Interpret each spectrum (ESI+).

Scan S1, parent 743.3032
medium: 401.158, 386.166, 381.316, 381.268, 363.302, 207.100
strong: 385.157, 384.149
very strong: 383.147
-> Best ion formula, uncertain: C40H48NaO12+. tR 5.7 min.
Peak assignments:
207.100 C10H16NaO3+
381.316 C27H41O+
383.147 C20H24NaO6+
385.157 C27H22NaO+
401.158 C20H26NaO7+

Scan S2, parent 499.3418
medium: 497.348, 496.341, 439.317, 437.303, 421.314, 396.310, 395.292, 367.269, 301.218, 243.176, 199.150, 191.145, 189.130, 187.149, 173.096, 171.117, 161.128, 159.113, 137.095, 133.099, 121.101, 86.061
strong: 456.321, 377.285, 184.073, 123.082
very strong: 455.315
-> Fragments with one fitting formula: 171.117 C13H15+, 159.113 C7H15N2O2+. No formula scored well. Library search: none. tR 7.3 min.

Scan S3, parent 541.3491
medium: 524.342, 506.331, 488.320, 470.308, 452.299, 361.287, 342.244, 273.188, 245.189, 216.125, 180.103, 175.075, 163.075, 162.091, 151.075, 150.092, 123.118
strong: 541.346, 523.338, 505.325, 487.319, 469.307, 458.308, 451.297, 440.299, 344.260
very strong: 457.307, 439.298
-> C28H49N2O8+; most likely C28H48N2O8 as [M+H]+. No structure assigned. tR 5.3 min.
Peak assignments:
150.092 C9H12NO+
151.075 C9H11O2+
162.091 C10H12NO+
163.075 C10H11O2+
175.075 C11H11O2+
180.103 C10H14NO2+
344.260 C22H34NO2+
361.287 C22H37N2O2+
439.298 C27H39N2O3+
451.297 C28H39N2O3+ (loss of H10O5)
457.307 C27H41N2O4+ (loss of CH8O4)
469.307 C28H41N2O4+ (loss of H8O4)
487.319 C28H43N2O5+ (loss of 3 H2O)
523.338 C28H47N2O7+ (loss of H2O)
541.346 C28H49N2O8+ precursor

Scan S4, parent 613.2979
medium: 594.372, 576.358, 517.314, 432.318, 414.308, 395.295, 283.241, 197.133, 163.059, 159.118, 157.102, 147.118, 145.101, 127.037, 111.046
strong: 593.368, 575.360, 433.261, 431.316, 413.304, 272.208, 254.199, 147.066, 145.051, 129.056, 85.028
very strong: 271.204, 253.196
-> Fragments with one fitting formula: 159.118 C12H15+, 157.102 C12H13+, 147.066 C6H11O4+, 129.056 C6H9O3+, 85.028 C4H5O2+. No formula scored well. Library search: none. tR 4.9 min.

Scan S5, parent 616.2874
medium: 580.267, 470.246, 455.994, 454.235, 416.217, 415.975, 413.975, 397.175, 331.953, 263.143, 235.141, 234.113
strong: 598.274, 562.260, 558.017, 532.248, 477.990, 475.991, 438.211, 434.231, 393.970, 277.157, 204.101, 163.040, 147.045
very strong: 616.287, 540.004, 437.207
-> Precursor loses 2 H2O to 580.267, C6H10O5 to 454.235. No formula scored well. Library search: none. tR 3.6 min.

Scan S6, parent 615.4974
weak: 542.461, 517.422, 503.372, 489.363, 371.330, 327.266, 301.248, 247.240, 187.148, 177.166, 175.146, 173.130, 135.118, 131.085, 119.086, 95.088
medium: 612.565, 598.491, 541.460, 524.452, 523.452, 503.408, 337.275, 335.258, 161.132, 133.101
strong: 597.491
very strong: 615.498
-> Best ion formula, uncertain: C39H67O5+. tR 9.1 min.

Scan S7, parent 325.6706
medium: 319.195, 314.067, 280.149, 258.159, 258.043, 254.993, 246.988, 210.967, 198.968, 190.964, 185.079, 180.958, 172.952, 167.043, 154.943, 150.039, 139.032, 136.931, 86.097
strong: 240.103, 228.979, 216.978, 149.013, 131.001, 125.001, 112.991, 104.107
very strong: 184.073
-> Fragments with one fitting formula: 104.107 C5H14NO+, 86.097 C5H12N+. Commonly read as 104.107 (choline), though other structures fit. No formula scored well. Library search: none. tR 6.8 min.

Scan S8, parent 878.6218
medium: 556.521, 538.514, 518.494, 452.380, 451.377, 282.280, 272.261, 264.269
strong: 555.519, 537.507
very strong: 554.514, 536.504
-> A weak lead: Hex2Cer 34:1;O3, C46H87NO14, [M+H]+. tR 9.8 min.
Peak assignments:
264.269 C18H34N+
282.280 C18H36NO+
518.494 C34H64NO2+
536.504 C34H66NO3+
554.514 C34H68NO4+

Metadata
Source given for the study: food metagenome
Instrument: maXis
Run details: extract: ethanol-water (19:1); method: C18 reverse phase UHPLC, ESI positive, Bruker maXis impact HD; material: Granola_bar_NFS; food category: food_source_complex; setting: solid material, frozen
Project: GFOP - Food - Beverage - Data set 1
Accession: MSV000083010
